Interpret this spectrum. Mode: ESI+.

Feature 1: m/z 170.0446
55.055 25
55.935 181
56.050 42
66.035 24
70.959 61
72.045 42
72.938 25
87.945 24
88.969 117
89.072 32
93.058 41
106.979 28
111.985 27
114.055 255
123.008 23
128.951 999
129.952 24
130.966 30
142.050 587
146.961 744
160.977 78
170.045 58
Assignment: Best ion formula, uncertain: C7H8NO4+. Much of the strong signal is not assigned to this ion. It comes off at 1.8 min.

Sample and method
Study design: Arabidopsis Col-0 plants were locally inoculated with avirulent or virulent Pseudomonas syringae, or MgCl2 as control, to induce systemic acquired resistance. Metabolomics of local infected leaves and uninfected distal leaves was compared.
Run details: run type: pooled QC
Project: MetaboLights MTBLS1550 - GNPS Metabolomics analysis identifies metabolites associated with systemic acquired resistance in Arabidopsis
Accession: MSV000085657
